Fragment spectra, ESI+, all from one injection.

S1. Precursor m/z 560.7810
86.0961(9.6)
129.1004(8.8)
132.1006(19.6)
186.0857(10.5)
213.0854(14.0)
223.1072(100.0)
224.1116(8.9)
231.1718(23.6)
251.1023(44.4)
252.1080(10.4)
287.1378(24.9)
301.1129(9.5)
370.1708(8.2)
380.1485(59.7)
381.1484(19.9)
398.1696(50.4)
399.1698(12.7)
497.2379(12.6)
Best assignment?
By mass alone: 86.0961 C5H12N+. tR 4.1 min.

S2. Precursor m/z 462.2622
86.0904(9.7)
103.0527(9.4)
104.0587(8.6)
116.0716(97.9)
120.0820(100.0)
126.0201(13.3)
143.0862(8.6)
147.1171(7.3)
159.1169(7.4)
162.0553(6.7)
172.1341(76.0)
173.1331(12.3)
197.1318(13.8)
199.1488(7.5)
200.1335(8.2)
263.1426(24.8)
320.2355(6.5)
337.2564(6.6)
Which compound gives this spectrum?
By mass alone: 172.1341 C9H18NO2+, 159.1169 C12H15+, 147.1171 C11H15+, 143.0862 C11H11+, 116.0716 C5H10NO2+. tR 4.2 min.

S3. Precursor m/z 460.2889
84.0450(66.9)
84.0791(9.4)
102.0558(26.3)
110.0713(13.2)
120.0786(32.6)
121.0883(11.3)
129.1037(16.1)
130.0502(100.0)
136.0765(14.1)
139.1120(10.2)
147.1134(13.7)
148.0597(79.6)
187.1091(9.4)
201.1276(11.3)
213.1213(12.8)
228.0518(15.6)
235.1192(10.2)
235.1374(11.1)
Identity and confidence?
Ion formula probably C23H42NO8+. A better scan would help confirm this. tR 4.7 min.

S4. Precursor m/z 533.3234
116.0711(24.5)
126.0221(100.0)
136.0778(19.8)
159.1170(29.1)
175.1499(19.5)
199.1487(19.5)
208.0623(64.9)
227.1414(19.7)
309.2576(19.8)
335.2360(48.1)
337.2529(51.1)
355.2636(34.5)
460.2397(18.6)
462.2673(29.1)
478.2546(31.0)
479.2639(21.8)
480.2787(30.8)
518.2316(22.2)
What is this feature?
Likely taurohyocholic acid, CC(CCC(=O)NCCS(=O)(=O)O)C1CCC2C3C(O)C(O)C4CC(O)CCC4(C)C3CCC12C or a close isomer (C26H45NO7S, [M+NH4]+). Class: Steroids and steroid derivatives. tR 4.2 min.
Ranked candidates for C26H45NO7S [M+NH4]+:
taurohyocholic acid, CC(CCC(=O)NCCS(=O)(=O)O)C1CCC2C3C(O)C(O)C4CC(O)CCC4(C)C3CCC12C: 0.26
CC(CCC(=O)NCCS(=O)(=O)O)C1CCC2C3(O)CCC4CC(O)CCC4(C)C3CC(O)C12C: 0.11
CC(CCC(=O)NCCS(=O)(=O)O)C1CCC2C3C(O)CC4CC(O)CCC4(C)C3(O)CCC12C: 0.06
Taurocholic acid, CC(CCC(=O)NCCS(=O)(=O)O)C1CCC2C3C(O)CC4CC(O)CCC4(C)C3CC(O)C12C: 0.04
not listed: 0.53

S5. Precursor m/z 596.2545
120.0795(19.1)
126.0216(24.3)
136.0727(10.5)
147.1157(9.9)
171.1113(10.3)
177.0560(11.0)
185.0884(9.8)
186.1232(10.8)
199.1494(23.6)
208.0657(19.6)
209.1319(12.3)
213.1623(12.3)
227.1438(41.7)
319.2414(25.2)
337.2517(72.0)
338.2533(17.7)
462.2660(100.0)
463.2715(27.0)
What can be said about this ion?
[M+H]+ of C26H45NO10S2; a weak lead is 3-Sulfocholyltaurine, CC(CCC(=O)NCCS(=O)(=O)O)C1CCC2C3C(O)CC4CC(OS(=O)(=O)O)CCC4(C)C3CC(O)C12C or something close to it. Class: Steroids and steroid derivatives. tR 4.2 min.
Ranked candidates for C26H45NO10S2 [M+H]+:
3-Sulfocholyltaurine, CC(CCC(=O)NCCS(=O)(=O)O)C1CCC2C3C(O)CC4CC(OS(=O)(=O)O)CCC4(C)C3CC(O)C12C: 0.40
CC(CCC(=O)NCCS(=O)(=O)O)C1CCC2C3C(OS(=O)(=O)O)CC4CC(O)CCC4(C)C3CC(O)C12C: 0.13
CC(CCC(=O)NCCS(=O)(=O)O)C1CCC2C3C(OS(=O)(=O)O)C(O)C4CC(O)CCC4(C)C3CCC12C: 0.06
not listed: 0.41

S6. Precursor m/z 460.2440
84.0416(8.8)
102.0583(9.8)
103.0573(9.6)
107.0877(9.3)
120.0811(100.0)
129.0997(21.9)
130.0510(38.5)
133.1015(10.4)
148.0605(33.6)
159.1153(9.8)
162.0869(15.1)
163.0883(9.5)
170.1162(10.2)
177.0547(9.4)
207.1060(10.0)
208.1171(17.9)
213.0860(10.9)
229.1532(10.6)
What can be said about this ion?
Ion C24H34N3O6+, likely [M+H]+ of C24H33N3O6; structure open. A better scan would help confirm this. tR 4.5 min.

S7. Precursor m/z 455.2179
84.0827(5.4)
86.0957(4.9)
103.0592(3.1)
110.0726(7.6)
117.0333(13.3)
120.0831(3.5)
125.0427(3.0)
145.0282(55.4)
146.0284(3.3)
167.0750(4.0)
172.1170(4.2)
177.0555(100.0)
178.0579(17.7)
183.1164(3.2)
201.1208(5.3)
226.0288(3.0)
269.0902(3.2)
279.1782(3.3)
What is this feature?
Ion C25H31N2O6+, likely [M+H]+ of C25H30N2O6; structure open. A better scan would help confirm this. tR 4.5 min.
Ranked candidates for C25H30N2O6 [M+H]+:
COc1cc(C=CC(=O)CC(=O)C=Cc2ccc(OCCN)c(OC)c2)ccc1OCCN: 0.07
COc1cc(C=CC(=O)N(C)CCCN(C)C(=O)C=Cc2ccc(O)c(OC)c2)ccc1O: 0.03
not listed: 0.90

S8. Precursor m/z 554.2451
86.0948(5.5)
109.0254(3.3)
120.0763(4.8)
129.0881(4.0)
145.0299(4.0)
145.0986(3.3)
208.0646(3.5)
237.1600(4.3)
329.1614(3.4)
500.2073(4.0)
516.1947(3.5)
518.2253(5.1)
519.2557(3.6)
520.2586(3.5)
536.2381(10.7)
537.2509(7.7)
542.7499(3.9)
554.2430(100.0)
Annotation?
Neutral losses: H2O to 536.2381, H2S to 520.2586, 2 H2O to 518.2253. By mass alone: 86.0948 C5H12N+. Commonly read as 86.0948 (leucine or isoleucine immonium), though other structures fit. tR 4.6 min.

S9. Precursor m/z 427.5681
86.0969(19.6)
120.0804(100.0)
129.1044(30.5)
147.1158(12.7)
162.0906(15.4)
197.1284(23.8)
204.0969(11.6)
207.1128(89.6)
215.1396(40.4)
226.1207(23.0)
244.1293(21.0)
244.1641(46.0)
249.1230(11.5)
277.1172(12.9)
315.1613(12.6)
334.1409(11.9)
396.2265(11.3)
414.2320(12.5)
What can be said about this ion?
By mass alone: 86.0969 C5H12N+. Commonly read as 86.0969 (leucine or isoleucine immonium), though other structures fit. tR 4.3 min.

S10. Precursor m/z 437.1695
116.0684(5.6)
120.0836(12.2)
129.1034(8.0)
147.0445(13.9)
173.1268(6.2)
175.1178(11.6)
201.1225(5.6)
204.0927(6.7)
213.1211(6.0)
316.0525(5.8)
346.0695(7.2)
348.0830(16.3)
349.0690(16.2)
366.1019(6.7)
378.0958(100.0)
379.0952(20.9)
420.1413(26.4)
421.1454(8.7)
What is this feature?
Neutral losses: NH3 to 420.1413, C3H9N to 378.0958. By mass alone: 129.1034 C6H13N2O+. Ranked ion formulas (unconfirmed): C16H29N4O8S+ (score 0.28, explains 82%). tR 4.2 min.

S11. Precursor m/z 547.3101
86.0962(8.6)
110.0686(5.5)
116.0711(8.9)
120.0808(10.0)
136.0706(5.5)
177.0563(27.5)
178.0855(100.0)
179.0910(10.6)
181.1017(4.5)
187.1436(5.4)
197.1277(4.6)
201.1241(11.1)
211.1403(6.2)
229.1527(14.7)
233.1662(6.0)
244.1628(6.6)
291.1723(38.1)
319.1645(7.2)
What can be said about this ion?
Ion C28H43N4O7+, likely [M+H]+ of C28H42N4O7; structure open. tR 4.1 min.

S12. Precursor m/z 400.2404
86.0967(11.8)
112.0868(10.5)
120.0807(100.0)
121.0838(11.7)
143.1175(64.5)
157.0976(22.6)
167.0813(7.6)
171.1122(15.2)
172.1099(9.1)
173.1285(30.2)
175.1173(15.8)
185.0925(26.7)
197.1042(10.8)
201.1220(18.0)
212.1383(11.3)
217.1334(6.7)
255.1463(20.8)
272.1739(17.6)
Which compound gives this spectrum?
By mass alone: 120.0807 C8H10N+, 86.0967 C5H12N+. Commonly read as 120.0807 (phenylalanine immonium), though other structures fit. tR 4.2 min.

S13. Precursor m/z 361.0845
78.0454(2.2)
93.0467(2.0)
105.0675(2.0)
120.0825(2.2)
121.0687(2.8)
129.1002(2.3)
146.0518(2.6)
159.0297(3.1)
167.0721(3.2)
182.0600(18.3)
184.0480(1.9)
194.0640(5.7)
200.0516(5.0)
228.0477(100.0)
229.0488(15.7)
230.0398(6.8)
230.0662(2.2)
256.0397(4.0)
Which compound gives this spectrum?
Ion C17H17N2O5S+, likely [M+H]+ of C17H16N2O5S; structure open. tR 4.6 min.

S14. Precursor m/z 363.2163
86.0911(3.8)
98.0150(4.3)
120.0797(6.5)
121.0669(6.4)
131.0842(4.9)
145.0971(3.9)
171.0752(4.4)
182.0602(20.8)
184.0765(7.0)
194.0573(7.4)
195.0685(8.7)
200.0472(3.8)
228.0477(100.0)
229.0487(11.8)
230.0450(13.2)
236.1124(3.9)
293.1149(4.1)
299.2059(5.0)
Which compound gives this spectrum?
Ion formula probably C21H31O5+. A better scan would help confirm this. Much of the strong signal is not assigned to this ion. tR 4.6 min.

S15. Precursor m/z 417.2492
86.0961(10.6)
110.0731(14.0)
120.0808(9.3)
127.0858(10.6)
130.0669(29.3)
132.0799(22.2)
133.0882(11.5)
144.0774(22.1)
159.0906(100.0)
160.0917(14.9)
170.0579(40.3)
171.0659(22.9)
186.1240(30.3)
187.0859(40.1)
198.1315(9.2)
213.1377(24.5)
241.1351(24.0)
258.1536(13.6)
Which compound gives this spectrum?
[M+H]+ of C22H32N4O4; a weak lead is CC(C)CC(NC(=O)C(NC(=O)C(N)Cc1c[nH]c2ccccc12)C(C)C)C(=O)O or something close to it. tR 4.2 min.
Ranked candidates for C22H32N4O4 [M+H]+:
CC(C)CC(NC(=O)C(NC(=O)C(N)Cc1c[nH]c2ccccc12)C(C)C)C(=O)O: 0.24
CCC(C)C(NC(=O)C(NC(=O)C(N)Cc1c[nH]c2ccccc12)C(C)C)C(=O)O: 0.07
not listed: 0.69

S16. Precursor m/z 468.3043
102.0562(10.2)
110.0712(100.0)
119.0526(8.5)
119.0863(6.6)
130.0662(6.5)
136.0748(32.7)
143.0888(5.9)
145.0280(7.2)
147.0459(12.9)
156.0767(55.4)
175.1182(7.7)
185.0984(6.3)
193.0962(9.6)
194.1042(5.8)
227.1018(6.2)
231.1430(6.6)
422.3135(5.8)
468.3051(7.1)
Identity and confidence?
Ion C24H42N3O6+, likely [M+H]+ of C24H41N3O6; structure open. A better scan would help confirm this. tR 4.4 min.
Ranked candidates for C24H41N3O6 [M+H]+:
CCCCCCCCC1OOC(CCCCCCCC(=O)NC(Cc2cnc[nH]2)C(=O)O)O1 (in silico): 0.11
not listed: 0.89

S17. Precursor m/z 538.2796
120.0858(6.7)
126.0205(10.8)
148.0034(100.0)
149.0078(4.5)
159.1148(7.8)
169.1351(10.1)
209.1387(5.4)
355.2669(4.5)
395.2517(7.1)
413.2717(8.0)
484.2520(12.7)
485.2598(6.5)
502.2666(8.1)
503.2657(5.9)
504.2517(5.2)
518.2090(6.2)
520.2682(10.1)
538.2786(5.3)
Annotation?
Neutral losses: H2O to 520.2682. Ion C26H45NNaO7S+, likely [M+Na]+ of C26H45NO7S; structure open. Class: Steroids and steroid derivatives. tR 4.2 min.
Ranked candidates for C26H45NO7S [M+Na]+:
taurohyocholic acid, CC(CCC(=O)NCCS(=O)(=O)O)C1CCC2C3C(O)C(O)C4CC(O)CCC4(C)C3CCC12C: 0.10
CC(CCC(=O)NCCS(=O)(=O)O)C1CCC2C3(O)CCC4CC(O)CCC4(C)C3CC(O)C12C: 0.04
not listed: 0.86

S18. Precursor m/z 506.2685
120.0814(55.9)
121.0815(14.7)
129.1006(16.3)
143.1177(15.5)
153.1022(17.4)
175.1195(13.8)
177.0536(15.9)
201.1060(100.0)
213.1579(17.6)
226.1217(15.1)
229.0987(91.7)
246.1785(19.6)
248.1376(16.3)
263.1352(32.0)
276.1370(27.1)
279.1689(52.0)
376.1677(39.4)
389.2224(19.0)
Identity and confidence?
Ion formula probably C27H40NO8+. This spectrum alone may not be enough to confirm it. tR 4.2 min.

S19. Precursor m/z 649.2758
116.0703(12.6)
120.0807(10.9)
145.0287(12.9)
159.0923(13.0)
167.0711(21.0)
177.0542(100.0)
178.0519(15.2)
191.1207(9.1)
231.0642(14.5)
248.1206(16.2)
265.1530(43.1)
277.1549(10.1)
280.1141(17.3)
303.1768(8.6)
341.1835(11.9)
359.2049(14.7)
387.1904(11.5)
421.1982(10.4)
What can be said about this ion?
Ion C35H41N2O10+, likely [M+H]+ of C35H40N2O10; structure open. A better scan would help confirm this. tR 4.3 min.

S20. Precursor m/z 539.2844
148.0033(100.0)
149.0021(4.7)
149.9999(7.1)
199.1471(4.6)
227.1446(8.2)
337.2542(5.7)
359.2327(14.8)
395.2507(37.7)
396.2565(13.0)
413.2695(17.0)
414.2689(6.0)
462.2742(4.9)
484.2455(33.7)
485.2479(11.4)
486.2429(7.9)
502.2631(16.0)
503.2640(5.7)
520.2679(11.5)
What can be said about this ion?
Likely Taurocholic acid, CC(CCC(=O)NCCS(=O)(=O)O)C1CCC2C3C(O)CC4CC(O)CCC4(C)C3CC(O)C12C or a close isomer (C26H45NO7S, [M+Na]+). The selected precursor is its M+1 isotope peak. tR 4.6 min.

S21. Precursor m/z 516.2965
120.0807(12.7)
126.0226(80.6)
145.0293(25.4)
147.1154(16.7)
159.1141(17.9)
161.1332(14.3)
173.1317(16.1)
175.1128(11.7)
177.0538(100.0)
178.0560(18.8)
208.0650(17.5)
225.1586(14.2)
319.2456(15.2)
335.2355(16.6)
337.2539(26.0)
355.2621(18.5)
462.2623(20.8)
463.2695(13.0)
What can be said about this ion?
Neutral losses: 3 H2O to 462.2623. Likely taurohyocholic acid, CC(CCC(=O)NCCS(=O)(=O)O)C1CCC2C3C(O)C(O)C4CC(O)CCC4(C)C3CCC12C or a close isomer (C26H45NO7S, [M+H]+). Class: Steroids and steroid derivatives. tR 4.3 min.
Ranked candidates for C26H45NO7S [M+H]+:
taurohyocholic acid, CC(CCC(=O)NCCS(=O)(=O)O)C1CCC2C3C(O)C(O)C4CC(O)CCC4(C)C3CCC12C: 0.34
CC(CCC(=O)NCCS(=O)(=O)O)C1CCC2C3(O)CCC4CC(O)CCC4(C)C3CC(O)C12C: 0.15
not listed: 0.51

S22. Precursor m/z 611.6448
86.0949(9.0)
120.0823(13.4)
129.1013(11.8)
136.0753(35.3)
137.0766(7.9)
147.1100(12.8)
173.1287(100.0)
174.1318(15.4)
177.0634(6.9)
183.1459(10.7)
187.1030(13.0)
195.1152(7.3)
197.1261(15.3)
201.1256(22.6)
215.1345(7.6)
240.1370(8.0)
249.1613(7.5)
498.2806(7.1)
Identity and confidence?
By mass alone: 86.0949 C5H12N+. Ranked ion formulas (unconfirmed): C39H83N2O2+ (score 0.10, explains 48%). tR 4.5 min.

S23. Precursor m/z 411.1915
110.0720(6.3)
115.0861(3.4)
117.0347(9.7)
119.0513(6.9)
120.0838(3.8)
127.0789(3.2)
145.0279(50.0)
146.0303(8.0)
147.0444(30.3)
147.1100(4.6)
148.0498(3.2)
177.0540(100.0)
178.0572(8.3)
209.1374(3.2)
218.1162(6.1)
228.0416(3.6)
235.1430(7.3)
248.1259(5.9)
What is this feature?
[M+H]+ of C23H26N2O5, probably COc1cc(C=CC(=O)NCCCCNC(=O)C=Cc2ccc(O)cc2)ccc1O. Class: Cinnamic acids and derivatives. tR 4.2 min.
Ranked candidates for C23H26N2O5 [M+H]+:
COc1cc(C=CC(=O)NCCCCNC(=O)C=Cc2ccc(O)cc2)ccc1O: 0.76
not listed: 0.24

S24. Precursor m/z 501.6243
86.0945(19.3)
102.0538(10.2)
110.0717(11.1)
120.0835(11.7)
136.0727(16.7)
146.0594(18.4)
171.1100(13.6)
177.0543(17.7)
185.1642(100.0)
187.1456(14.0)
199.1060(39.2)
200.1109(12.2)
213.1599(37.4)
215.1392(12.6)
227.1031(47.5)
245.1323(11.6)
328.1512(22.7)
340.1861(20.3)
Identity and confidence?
By mass alone: 102.0538 C4H8NO2+. tR 4.3 min.

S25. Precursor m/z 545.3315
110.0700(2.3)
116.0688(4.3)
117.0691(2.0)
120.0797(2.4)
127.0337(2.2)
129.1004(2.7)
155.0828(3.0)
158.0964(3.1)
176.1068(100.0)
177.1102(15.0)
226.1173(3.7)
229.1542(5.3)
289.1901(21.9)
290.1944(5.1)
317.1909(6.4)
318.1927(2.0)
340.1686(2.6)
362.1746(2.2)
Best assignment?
Ion C29H45N4O6+, likely [M+H]+ of C29H44N4O6; structure open. tR 4.4 min.

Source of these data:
Organism: Mus musculus
Instrument: maXis
Study design: Antibiotic-treated mice were gavaged with individual bile acids (glycocholic, taurocholic, tyrosocholic, or a phenylalanocholic/leucocholic/tyrosocholic mix) or vehicle. Tissues and blood from many body sites were profiled by LC-MS to map bile acid distribution.
Method: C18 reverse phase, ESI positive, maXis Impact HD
Treatment: gavage of Tyrosocholic acid
Health: healthy
Material: colon
Extract: methanol-water (7:3)
Background: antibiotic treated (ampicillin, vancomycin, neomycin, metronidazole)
Project: Antibiotic Mice All Tissue
Accession: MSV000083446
